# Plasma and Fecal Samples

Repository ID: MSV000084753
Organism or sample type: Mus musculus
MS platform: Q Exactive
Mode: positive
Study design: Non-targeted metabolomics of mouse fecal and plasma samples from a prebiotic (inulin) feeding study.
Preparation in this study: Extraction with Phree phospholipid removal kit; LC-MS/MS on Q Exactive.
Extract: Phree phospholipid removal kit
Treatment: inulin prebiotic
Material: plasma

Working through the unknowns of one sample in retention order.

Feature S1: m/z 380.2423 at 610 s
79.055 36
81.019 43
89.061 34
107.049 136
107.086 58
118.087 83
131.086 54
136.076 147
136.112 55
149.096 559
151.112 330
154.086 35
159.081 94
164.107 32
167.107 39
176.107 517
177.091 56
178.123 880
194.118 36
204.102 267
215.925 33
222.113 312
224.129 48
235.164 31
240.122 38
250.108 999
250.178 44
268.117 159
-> Ion C21H34NO5+, likely [M+H]+ of C21H33NO5; structure open.
Peak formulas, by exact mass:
- 250.108: C13H16NO4+
- 224.129: C12H18NO3+
- 222.113: C12H16NO3+
- 204.102: C12H14NO2+
- 178.123: C11H16NO+
- 177.091: C11H13O2+
- 176.107: C11H14NO+
- 159.081: C11H11O+
- 151.112: C10H15O+
- 149.096: C10H13O+
- 136.112: C9H14N+
- 136.076: C8H10NO+
- 131.086: C10H11+
- 118.087: C5H12NO2+
- 107.086: C8H11+
- 107.049: C7H7O+
- 81.019: CH5O4+

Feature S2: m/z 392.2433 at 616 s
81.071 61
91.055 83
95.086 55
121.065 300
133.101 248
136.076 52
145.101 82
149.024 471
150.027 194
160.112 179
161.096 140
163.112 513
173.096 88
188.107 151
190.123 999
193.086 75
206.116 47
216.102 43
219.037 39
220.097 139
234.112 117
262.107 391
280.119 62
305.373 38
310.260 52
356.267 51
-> Ion C22H34NO5+, likely [M+H]+ of C22H33NO5; structure open.
Peak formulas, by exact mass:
- 280.119: C14H18NO5+
- 262.107: C14H16NO4+
- 234.112: C13H16NO3+
- 220.097: C12H14NO3+
- 216.102: C13H14NO2+
- 193.086: C11H13O3+
- 190.123: C12H16NO+
- 188.107: C12H14NO+
- 173.096: C12H13O+
- 163.112: C11H15O+
- 161.096: C11H13O+
- 160.112: C11H14N+
- 149.024: C8H5O3+
- 145.101: C11H13+
- 136.076: C8H10NO+
- 133.101: C10H13+
- 121.065: C8H9O+
- 95.086: C7H11+
- 91.055: C7H7+
- 81.071: C6H9+

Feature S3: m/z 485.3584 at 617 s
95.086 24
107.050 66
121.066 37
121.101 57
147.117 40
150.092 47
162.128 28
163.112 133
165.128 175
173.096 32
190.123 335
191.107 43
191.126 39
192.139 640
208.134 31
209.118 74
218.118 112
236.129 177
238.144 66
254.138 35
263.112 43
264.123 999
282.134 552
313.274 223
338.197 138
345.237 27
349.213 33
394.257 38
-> Fragments with one fitting formula: 165.128 C11H17O+, 121.101 C9H13+, 107.050 C7H7O+. Ranked ion formulas (unconfirmed): C26H49N2O6+ (score 0.15, explains 78%).

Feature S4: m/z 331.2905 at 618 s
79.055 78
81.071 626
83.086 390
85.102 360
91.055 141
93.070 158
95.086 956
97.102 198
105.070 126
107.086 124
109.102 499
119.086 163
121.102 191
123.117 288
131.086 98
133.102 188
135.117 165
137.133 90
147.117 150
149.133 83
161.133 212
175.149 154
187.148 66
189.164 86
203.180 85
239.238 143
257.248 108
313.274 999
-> Fragments with one fitting formula: 131.086 C10H11+, 123.117 C9H15+, 121.102 C9H13+, 119.086 C9H11+, 109.102 C8H13+, 107.086 C8H11+, 105.070 C8H9+, 97.102 C7H13+, 95.086 C7H11+, 93.070 C7H9+, 91.055 C7H7+, 85.102 C6H13+, 83.086 C6H11+, 81.071 C6H9+, 79.055 C6H7+.

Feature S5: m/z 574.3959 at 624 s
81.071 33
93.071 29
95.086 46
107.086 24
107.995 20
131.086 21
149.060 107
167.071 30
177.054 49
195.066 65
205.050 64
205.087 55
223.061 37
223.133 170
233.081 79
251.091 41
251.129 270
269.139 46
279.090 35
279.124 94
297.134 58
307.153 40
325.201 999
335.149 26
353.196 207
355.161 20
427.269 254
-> Ion C30H56NO9+, likely [M+NH4]+ of C30H52O9; structure open. Class: Carboxylic acids and derivatives.
Peak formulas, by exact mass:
- 325.201: C18H29O5+
- 297.134: C15H21O6+
- 279.124: C15H19O5+
- 269.139: C14H21O5+
- 251.129: C14H19O4+
- 251.091: C13H15O5+
- 233.081: C13H13O4+
- 223.133: C13H19O3+
- 205.087: C12H13O3+
- 205.050: C11H9O4+
- 195.066: C10H11O4+
- 177.054: C10H9O3+
- 149.060: C9H9O2+
- 95.086: C7H11+

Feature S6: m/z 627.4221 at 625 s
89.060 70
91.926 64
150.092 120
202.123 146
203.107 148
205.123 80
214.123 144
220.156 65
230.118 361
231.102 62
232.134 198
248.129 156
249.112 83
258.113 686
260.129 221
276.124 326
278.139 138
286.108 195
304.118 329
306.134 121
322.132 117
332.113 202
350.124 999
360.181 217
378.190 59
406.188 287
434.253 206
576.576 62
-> Fragments with one fitting formula: 150.092 C9H12NO+, 89.060 C4H9O2+.

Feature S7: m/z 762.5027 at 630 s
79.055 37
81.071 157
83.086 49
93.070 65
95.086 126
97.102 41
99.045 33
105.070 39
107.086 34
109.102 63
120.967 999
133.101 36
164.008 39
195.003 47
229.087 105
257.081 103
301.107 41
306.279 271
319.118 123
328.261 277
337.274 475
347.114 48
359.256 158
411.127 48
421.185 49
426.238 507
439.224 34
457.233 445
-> Tentative composition C41H74NNaO8P+. Class: Glycerophospholipids. This scan alone may not settle the call.
Peak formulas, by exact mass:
- 457.233: C21H39NaO7P+
- 426.238: C20H38NNaO5P+
- 359.256: C21H36NaO3+
- 337.274: C21H37O3+
- 328.261: C20H35NNaO+
- 306.279: C20H36NO+
- 301.107: C17H17O5+
- 257.081: C15H13O4+
- 229.087: C14H13O3+
- 195.003: C3H9NaO6P+
- 109.102: C8H13+
- 97.102: C7H13+
- 95.086: C7H11+
- 93.070: C7H9+
- 83.086: C6H11+
- 81.071: C6H9+

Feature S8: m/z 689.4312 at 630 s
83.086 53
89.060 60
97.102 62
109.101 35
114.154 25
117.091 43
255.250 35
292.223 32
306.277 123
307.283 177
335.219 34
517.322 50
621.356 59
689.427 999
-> Fragments with one fitting formula: 117.091 C6H13O2+, 97.102 C7H13+, 89.060 C4H9O2+, 83.086 C6H11+.

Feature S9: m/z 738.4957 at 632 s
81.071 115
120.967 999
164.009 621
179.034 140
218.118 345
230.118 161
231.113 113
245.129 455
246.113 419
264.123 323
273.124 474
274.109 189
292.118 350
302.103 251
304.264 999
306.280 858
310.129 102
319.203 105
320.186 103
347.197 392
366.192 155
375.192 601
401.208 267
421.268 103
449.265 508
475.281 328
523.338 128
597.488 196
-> Fragments with one fitting formula: 81.071 C6H9+.

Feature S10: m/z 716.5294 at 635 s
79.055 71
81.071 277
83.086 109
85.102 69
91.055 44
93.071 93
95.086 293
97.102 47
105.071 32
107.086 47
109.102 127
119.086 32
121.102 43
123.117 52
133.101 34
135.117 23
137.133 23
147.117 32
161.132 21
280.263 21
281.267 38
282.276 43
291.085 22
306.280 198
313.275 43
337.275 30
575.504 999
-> Fragments with one fitting formula: 123.117 C9H15+, 109.102 C8H13+, 95.086 C7H11+, 93.071 C7H9+, 85.102 C6H13+, 83.086 C6H11+, 81.071 C6H9+, 79.055 C6H7+. Ranked ion formulas (unconfirmed): C39H74NO10+ (score 0.22, explains 94%).

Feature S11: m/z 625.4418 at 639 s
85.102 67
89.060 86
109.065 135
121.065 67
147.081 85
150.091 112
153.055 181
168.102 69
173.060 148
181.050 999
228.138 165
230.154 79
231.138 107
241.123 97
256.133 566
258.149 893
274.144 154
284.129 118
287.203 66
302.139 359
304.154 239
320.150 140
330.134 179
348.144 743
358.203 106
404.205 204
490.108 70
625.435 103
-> Fragments with one fitting formula: 153.055 C8H9O3+, 150.091 C9H12NO+, 121.065 C8H9O+, 109.065 C7H9O+, 89.060 C4H9O2+, 85.102 C6H13+.

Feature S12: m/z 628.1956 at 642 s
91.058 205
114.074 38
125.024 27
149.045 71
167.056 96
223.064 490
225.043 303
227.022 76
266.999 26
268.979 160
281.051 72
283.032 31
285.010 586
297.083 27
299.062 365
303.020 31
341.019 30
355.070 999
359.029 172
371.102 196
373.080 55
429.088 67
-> Reads as siloxane background ion.

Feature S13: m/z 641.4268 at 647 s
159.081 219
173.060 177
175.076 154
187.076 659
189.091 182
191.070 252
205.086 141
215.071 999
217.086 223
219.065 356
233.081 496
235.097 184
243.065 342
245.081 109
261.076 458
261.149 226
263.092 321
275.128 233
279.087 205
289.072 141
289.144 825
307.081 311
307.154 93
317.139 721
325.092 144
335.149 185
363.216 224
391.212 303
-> Unknown.

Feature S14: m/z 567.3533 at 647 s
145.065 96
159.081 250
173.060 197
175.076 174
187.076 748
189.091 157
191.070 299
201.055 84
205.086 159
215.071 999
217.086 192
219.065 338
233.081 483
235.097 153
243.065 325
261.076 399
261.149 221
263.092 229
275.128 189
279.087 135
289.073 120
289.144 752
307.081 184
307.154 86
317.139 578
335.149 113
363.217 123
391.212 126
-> Ranked ion formulas (unconfirmed): C31H51O9+ (score 0.87, explains 93%). If right, neutral C31H50O9, [M+H]+. Under C31H51O9+: fragment formulas: 391.212 C22H31O6+, 363.217 C21H31O5+, 335.149 C18H23O6+, 307.154 C17H23O5+, 307.081 C15H15O7+, 289.144 C17H21O4+, 289.073 C15H13O6+, 279.087 C14H15O6+, 275.128 C16H19O4+, 263.092 C14H15O5+, 261.149 C16H21O3+, 261.076 C14H13O5+, 243.065 C14H11O4+, 235.097 C13H15O4+, 233.081 C13H13O4+, 219.065 C12H11O4+, 217.086 C13H13O3+, 215.071 C13H11O3+, 205.086 C12H13O3+, 201.055 C12H9O3+, 191.070 C11H11O3+, 189.091 C12H13O2+, 187.076 C12H11O2+, 175.076 C11H11O2+, 173.060 C11H9O2+, 159.081 C11H11O+, 145.065 C10H9O+.

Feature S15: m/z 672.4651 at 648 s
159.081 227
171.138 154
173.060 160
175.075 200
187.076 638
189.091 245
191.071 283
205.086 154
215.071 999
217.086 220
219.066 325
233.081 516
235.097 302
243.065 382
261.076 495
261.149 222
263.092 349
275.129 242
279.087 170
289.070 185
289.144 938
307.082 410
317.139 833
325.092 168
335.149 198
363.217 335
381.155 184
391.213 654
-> Fragments with one fitting formula: 171.138 C10H19O2+.
